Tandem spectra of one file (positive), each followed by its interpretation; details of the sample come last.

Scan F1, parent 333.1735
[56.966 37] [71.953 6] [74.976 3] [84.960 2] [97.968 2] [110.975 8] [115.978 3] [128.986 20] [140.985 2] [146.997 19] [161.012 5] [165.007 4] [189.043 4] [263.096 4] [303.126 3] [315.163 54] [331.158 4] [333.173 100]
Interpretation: Likely calcium adduct ion: CaC18H29O3+. Confidence 0.52. CE 27.5.

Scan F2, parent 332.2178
[60.045 21](C2H6NO+) [69.071 7](C5H9+) [86.097 85](C5H12N+) [87.056 10](C3H7N2O+) [128.107 14](C7H14NO+) [132.102 5](C6H14NO2+) [173.129 100](C8H17N2O2+ loss of C7H13NO3) [201.123 22](C9H17N2O3+ loss of C6H13NO2)
Interpretation: Tentatively Ser-Ile-Leu, CCC(C)C(NC(=O)C(N)CO)C(=O)NC(CC(C)C)C(=O)O or a related isomer (C15H29N3O5, [M+H]+). Confidence 0.51. CE 27.5.
Possible structures for C15H29N3O5 [M+H]+ (probability): 16% Ser-Ile-Ile, CCC(C)C(NC(=O)C(NC(=O)C(N)CO)C(C)CC)C(=O)O; 10% Ser-Ile-Leu, CCC(C)C(NC(=O)C(N)CO)C(=O)NC(CC(C)C)C(=O)O; 4% Ser-Leu-Leu, CC(C)CC(NC(=O)C(CC(C)C)NC(=O)C(N)CO)C(=O)O; 4% Ser-Leu-Ile, CCC(C)C(NC(=O)C(CC(C)C)NC(=O)C(N)CO)C(=O)O; 66% something else

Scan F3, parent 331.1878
[56.966 1] [67.055 1](C5H7+) [79.055 1](C6H7+) [81.071 1](C6H9+) [91.055 1](C7H7+) [95.086 1](C7H11+) [98.985 10] [116.987 1] [119.086 1](C9H11+) [120.970 1] [121.065 1](C8H9O+) [131.049 1](C9H7O+) [137.060 1](C8H9O2+ loss of C10H19NaO2) [145.101 2](C11H13+ loss of C7H15NaO4) [159.118 1](C12H15+ loss of C6H13NaO4) [175.015 1] [195.099 1](C9H16NaO3+ loss of C9H12O) [197.132 1](C15H17+ loss of C3H11NaO4) [213.098 1] [214.098 1] [219.107 1] [231.108 1] [269.075 1] [299.091 1] [331.188 100](C18H28NaO4+ precursor)
Interpretation: Best ion formula, uncertain: C18H28NaO4+. Confidence 0.74. CE 27.5.

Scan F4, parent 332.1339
[69.034 7](C4H5O+) [85.029 7](C4H5O2+) [106.065 7](C7H8N+) [108.081 100](C7H10N+) [124.076 19](C7H10NO+) [134.060 10](C8H8NO+ loss of C6H14O7) [136.076 14](C8H10NO+ loss of C6H12O7) [152.071 84](C8H10NO2+ loss of C6H12O6) [170.081 11](C8H12NO3+ loss of C6H10O5) [314.123 33](C14H20NO7+ loss of H2O) [332.134 42](C14H22NO8+ precursor)
Interpretation: Tentatively Pyridoxine + O-Hex, Cc1ncc(COC2OC(CO)C(O)C(O)C2O)c(CO)c1O or a related isomer (C14H21NO8, [M+H]+). Likely class: Pyridines and derivatives. Confidence 0.68. CE 27.5.
Possible structures for C14H21NO8 [M+H]+ (probability): 24% Pyridoxine + O-Hex, Cc1ncc(COC2OC(CO)C(O)C(O)C2O)c(CO)c1O; 6% Cc1ncc(COCC2OC(O)C(O)C(O)C2O)c(CO)c1O; 4% Cc1ncc(COC2(CO)OC(CO)C(O)C2O)c(CO)c1O; 66% something else

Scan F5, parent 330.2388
[55.055 8](C4H7+) [70.066 10](C4H8N+) [72.082 100](C4H10N+) [86.097 11](C5H12N+) [88.040 5](C3H6NO2+) [89.039 4](C7H5+) [98.985 15] [117.034 4](C8H5O+) [135.044 9](C8H7O2+ loss of C8H25N3O2) [145.028 5](C9H5O2+ loss of C7H27N3O2) [163.039 32](C9H7O3+ loss of C7H25N3O) [169.049 4](C8H9O4+ loss of C8H23N3) [171.149 35](C9H19N2O+ loss of C7H13NO3) [199.144 14](C10H19N2O2+ loss of C6H13NO2) [208.052 5] [231.170 4](C11H23N2O3+ loss of C5H9NO) [269.081 5] [315.086 10]
Interpretation: C16H32N3O4+; most likely C16H31N3O4 as [M+H]+. No structure assigned. Confidence 0.92. CE 27.5.
Possible structures for C16H31N3O4 [M+H]+ (probability): 29% Val-Val-Leu, CC(C)CC(NC(=O)C(NC(=O)C(N)C(C)C)C(C)C)C(=O)O; 18% Val-Val-Ile, CCC(C)C(NC(=O)C(NC(=O)C(N)C(C)C)C(C)C)C(=O)O; 53% something else

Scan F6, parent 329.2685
[55.055 40](C4H7+) [57.034 18](C3H5O+) [57.071 22](C4H9+) [67.055 17](C5H7+) [69.071 51](C5H9+) [71.086 11](C5H11+) [79.055 10](C6H7+) [81.071 20](C6H9+) [83.086 36](C6H11+) [93.070 12](C7H9+) [95.086 19](C7H11+) [97.065 10](C6H9O+) [97.102 20](C7H13+) [98.985 100] [107.086 10](C8H11+) [109.102 7](C8H13+) [111.081 8](C7H11O+) [111.117 5](C8H15+) [121.101 12](C9H13+) [125.096 5](C8H13O+) [135.117 11](C10H15+ loss of C9H22O4) [139.112 7](C9H15O+ loss of C10H22O3) [149.133 10](C11H17+ loss of C8H20O4) [174.992 8] [219.211 9](C16H27+ loss of C3H10O4) [237.222 10](C16H29O+ loss of C3H8O3) [311.258 9](C19H35O3+ loss of H2O) [329.268 60](C19H37O4+ precursor)
Interpretation: Ion formula C19H37O4+; adduct and structure open. Likely class: Glycerolipids. Confidence 1.00. CE 27.5.

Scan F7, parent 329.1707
[71.086 7](C5H11+) [82.029 9](C4H4NO+) [84.045 6](C4H6NO+) [86.097 4](C5H12N+) [96.045 100](C5H6NO+) [98.985 67] [102.055 11](C4H8NO2+) [132.044 4](C8H6NO+ loss of C7H19NO5) [146.045 6](C5H8NO4+ loss of C10H17NO2) [150.055 10](C8H8NO2+ loss of C7H17NO4) [152.107 61](C9H14NO+ loss of C6H11NO5) [168.065 5](C8H10NO3+ loss of C7H15NO3) [170.118 8](C9H16NO2+ loss of C6H9NO4) [172.133 25](C9H18NO2+ loss of C6H7NO4) [174.993 5] [178.050 7](C9H8NO3+ loss of C6H17NO3) [216.124 8](C10H18NO4+ loss of C5H7NO2) [247.144 23](C14H19N2O2+ loss of CH6O4) [265.155 9](C14H21N2O3+ loss of CH2O2 + H2O) [293.150 49](C15H21N2O4+ loss of 2 H2O) [311.160 14](C15H23N2O5+ loss of H2O) [315.086 4]
Interpretation: Best ion formula, uncertain: C15H25N2O6+. Confidence 0.55. CE 27.5.

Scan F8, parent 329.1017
[98.985 40] [139.039 2](C7H7O3+ loss of C11H10O3) [151.039 2](C8H7O3+ loss of C10H10O3) [152.046 2] [167.034 4](C8H7O4+ loss of C10H10O2) [174.992 4] [177.054 2](C10H9O3+ loss of C8H8O3) [180.042 4] [181.050 8](C9H9O4+ loss of C9H8O2) [198.052 5](C9H10O5+•) [241.086 2](C15H13O3+ loss of C3H4O3) [254.058 2] [257.081 2](C15H13O4+ loss of C3H4O2) [267.065 2](C16H11O4+ loss of C2H6O2) [269.081 6](C16H13O4+ loss of C2H4O2) [271.061 2](C15H11O5+ loss of C3H6O) [273.112 3](C16H17O4+ loss of C2O2) [283.059 2] [285.075 9](C16H13O5+ loss of C2H4O) [296.068 4] [297.076 5](C17H13O5+ loss of CH4O) [299.056 2](C16H11O6+ loss of C2H6) [313.071 9](C17H13O6+ loss of CH4) [314.078 15](C17H14O6+•) [329.102 100](C18H17O6+ precursor)
Interpretation: Ion formula C18H17O6+; adduct and structure open. Likely class: Isoflavonoids. Confidence 1.00. CE 27.5.

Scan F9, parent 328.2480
[55.055 32](C4H7+) [67.055 10](C5H7+) [69.071 15](C5H9+) [71.003 5] [79.055 23](C6H7+) [81.071 11](C6H9+) [83.050 5](C5H7O+) [83.086 19](C6H11+) [91.055 14](C7H7+) [93.070 5](C7H9+) [95.086 5](C7H11+) [97.102 44](C7H13+) [98.985 100] [105.070 9](C8H9+) [107.086 51](C8H11+) [116.995 6] [119.086 6](C9H11+) [125.096 34](C8H13O+) [133.101 5](C10H13+ loss of C8H21NO4) [145.102 5](C11H13+ loss of C7H21NO4) [174.992 9] [189.112 55](C9H17O4+ loss of C9H17N) [190.954 15] [208.965 11] [232.964 16] [250.975 15] [257.190 6](C18H25O+ loss of H9NO3) [275.200 44](C18H27O2+ loss of 2 H2O + NH3)
Interpretation: Ion formula C18H34NO4+; adduct and structure open. Confidence 0.93. CE 27.5.

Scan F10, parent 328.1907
[55.055 12](C4H7+) [67.055 35](C5H7+) [69.071 14](C5H9+) [79.055 83](C6H7+) [81.071 43](C6H9+) [91.055 49](C7H7+) [93.070 83](C7H9+) [95.050 27](C6H7O+) [98.985 100] [103.054 10](C8H7+) [105.070 30](C8H9+) [107.049 33](C7H7O+) [107.086 36](C8H11+) [109.065 38](C7H9O+) [116.995 8] [117.070 24](C9H9+) [119.086 16](C9H11+) [120.081 66](C8H10N+) [121.065 30](C8H9O+) [121.101 6](C9H13+) [130.078 10] [133.101 7](C10H13+ loss of C10H13NO3) [135.117 44](C10H15+ loss of C10H11NO3) [145.101 60](C11H13+ loss of C9H13NO3) [163.112 25](C11H15O+ loss of C9H11NO2) [166.086 47](C9H12NO2+ loss of C11H14O) [174.992 8] [328.191 25](C20H26NO3+ precursor)
Interpretation: Best ion formula, uncertain: C20H26NO3+. Confidence 0.89. CE 27.5.

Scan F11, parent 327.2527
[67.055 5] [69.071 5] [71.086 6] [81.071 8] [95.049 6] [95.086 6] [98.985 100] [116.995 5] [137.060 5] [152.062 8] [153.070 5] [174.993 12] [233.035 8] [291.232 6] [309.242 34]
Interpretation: Best ion formula, uncertain: C19H35O4+. This spectrum alone may not be enough to confirm it. Some main peaks are unassigned, so the spectrum may be mixed. CE 27.5.

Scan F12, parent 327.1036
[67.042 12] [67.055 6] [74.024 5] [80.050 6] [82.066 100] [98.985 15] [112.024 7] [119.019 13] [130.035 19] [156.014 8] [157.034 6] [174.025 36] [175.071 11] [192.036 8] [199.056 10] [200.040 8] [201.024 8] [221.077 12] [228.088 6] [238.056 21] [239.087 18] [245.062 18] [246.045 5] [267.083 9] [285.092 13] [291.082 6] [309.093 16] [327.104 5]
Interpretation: Neutral losses: H2O to 309.093, C2H2O to 285.092. CE 27.5.

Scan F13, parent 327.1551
[70.066 11](C4H8N+) [72.045 7](C3H6NO+) [74.024 26](C2H4NO2+) [79.055 10](C6H7+) [81.034 7](C5H5O+) [82.066 7](C5H8N+) [91.055 94](C7H7+) [93.071 7](C7H9+) [94.066 7](C6H8N+) [96.081 10](C6H10N+) [98.985 47] [99.056 14](C4H7N2O+) [100.040 11](C4H6NO2+) [108.081 9](C7H10N+) [117.070 58](C9H9+) [118.050 10](C4H8NO3+) [119.086 100](C9H11+) [129.070 31](C10H9+ loss of C5H14N2O6) [136.112 11](C9H14N+ loss of C6H9NO6) [146.045 23](C5H8NO4+ loss of C10H15NO2) [146.097 12](C10H12N+ loss of C5H11NO6) [147.081 12](C10H11O+ loss of C5H12N2O5) [164.107 86](C10H14NO+ loss of C5H9NO5) [174.992 7] [182.118 20](C10H16NO2+ loss of C5H7NO4) [291.133 10] [309.145 44](C15H21N2O5+ loss of H2O) [327.155 14](C15H23N2O6+ precursor)
Interpretation: Likely CC(NC(=O)C(N)CC(O)C(=O)O)C(O)C12CC1CC=CC2=O (C15H22N2O6, [M+H]+). Likely class: Carboxylic acids and derivatives. Confidence 0.79. CE 27.5.
Possible structures for C15H22N2O6 [M+H]+ (probability): 79% CC(NC(=O)C(N)CC(O)C(=O)O)C(O)C12CC1CC=CC2=O; 12% CC(NC(=O)C(O)CC(N)C(=O)O)C(=O)C1C2CCCC(=O)C21; 9% something else

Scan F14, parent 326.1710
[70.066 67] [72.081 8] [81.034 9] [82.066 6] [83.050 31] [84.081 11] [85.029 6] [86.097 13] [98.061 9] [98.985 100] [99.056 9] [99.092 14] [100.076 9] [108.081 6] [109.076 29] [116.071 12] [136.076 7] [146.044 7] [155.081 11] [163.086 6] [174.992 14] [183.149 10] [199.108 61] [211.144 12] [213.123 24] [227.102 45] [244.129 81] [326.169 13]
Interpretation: By mass alone: 155.081 C7H11N2O2+, 136.076 C8H10NO+, 116.071 C5H10NO2+, 109.076 C6H9N2+, 108.081 C7H10N+, 100.076 C5H10NO+, 99.092 C5H11N2+, 99.056 C4H7N2O+, 98.061 C5H8NO+. CE 27.5.

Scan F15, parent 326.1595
[55.055 15](C4H7+) [67.055 55](C5H7+) [69.071 20](C5H9+) [70.066 14](C4H8N+) [79.055 100](C6H7+) [81.071 56](C6H9+) [91.055 56](C7H7+) [93.070 96](C7H9+) [95.050 40](C6H7O+) [98.985 97] [100.040 48](C4H6NO2+) [105.070 45](C8H9+) [107.050 34](C7H7O+) [107.086 40](C8H11+) [109.065 47](C7H9O+) [117.070 29](C9H9+) [118.050 27](C4H8NO3+) [119.086 20](C9H11+) [121.065 31](C8H9O+) [130.078 12](C10H10+•) [135.117 49](C10H15+ loss of C6H9NO6) [145.101 69](C11H13+ loss of C5H11NO6) [146.045 24](C5H8NO4+ loss of C11H16O2) [163.112 42](C11H15O+ loss of C5H9NO5) [164.055 70](C5H10NO5+ loss of C11H14O) [174.992 13] [244.118 15](C11H18NO5+ loss of C5H6O) [326.159 83](C16H24NO6+ precursor)
Interpretation: C16H24NO6+; most likely C16H23NO6 as [M+H]+. No structure assigned. Confidence 0.82. CE 27.5.

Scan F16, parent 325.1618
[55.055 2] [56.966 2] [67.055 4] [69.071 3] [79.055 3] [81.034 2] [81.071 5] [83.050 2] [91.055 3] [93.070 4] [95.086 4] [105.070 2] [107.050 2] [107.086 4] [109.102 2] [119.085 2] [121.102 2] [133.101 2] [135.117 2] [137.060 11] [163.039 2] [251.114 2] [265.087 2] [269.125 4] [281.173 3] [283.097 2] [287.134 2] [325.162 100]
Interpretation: Neutral losses: CO2 to 281.173. By mass alone: 135.117 C10H15+, 133.101 C10H13+, 121.102 C9H13+, 119.085 C9H11+, 109.102 C8H13+, 107.086 C8H11+, 107.050 C7H7O+, 105.070 C8H9+, 93.070 C7H9+, 91.055 C7H7+, 81.034 C5H5O+. CE 27.5.

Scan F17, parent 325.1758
[67.055 38](C5H7+) [69.071 20](C5H9+) [70.066 14](C4H8N+) [74.024 29](C2H4NO2+) [79.055 81](C6H7+) [81.034 14](C5H5O+) [81.071 50](C6H9+) [85.029 12](C4H5O2+) [91.055 54](C7H7+) [93.070 80](C7H9+) [95.050 31](C6H7O+) [99.056 34](C4H7N2O+) [100.040 16](C4H6NO2+) [105.070 30](C8H9+) [107.050 30](C7H7O+) [107.086 37](C8H11+) [109.065 33](C7H9O+) [117.071 25](C9H9+) [118.050 17](C4H8NO3+) [119.086 16](C9H11+) [121.065 26](C8H9O+) [135.117 33](C10H15+ loss of C6H10N2O5) [145.061 14](C5H9N2O3+ loss of C11H16O2) [145.101 54](C11H13+ loss of C5H12N2O5) [146.045 100](C5H8NO4+ loss of C11H17NO) [163.071 76](C5H11N2O4+ loss of C11H14O) [163.112 38](C11H15O+ loss of C5H10N2O4) [325.176 62](C16H25N2O5+ precursor)
Interpretation: Best ion formula, uncertain: C16H25N2O5+. This spectrum alone may not be enough to confirm it. Confidence 0.77. CE 27.5.

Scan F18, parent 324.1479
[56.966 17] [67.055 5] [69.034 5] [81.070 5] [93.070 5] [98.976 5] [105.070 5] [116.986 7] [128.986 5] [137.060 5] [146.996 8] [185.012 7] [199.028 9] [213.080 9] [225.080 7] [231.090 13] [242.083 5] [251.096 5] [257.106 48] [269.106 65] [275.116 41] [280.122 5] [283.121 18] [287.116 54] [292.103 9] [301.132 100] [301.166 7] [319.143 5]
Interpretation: By mass alone: 137.060 C8H9O2+, 105.070 C8H9+, 93.070 C7H9+, 81.070 C6H9+. CE 27.5.

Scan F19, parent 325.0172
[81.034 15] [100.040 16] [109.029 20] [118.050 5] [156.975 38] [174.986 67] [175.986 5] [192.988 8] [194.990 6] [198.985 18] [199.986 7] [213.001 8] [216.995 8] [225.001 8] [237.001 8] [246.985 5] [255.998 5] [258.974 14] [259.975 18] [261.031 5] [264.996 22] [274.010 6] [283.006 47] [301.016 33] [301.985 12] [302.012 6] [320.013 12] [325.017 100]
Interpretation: Neutral losses: C2H2O to 283.006, C2H4O2 to 264.996. By mass alone: 118.050 C4H8NO3+, 109.029 C6H5O2+, 100.040 C4H6NO2+. CE 27.5.

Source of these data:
Species named by the depositors: Hemerocallis fulva
MS platform: Q Exactive
Data set: Reference metabolome of Hemerocallis fulva, several tissues, redundant spectra removed
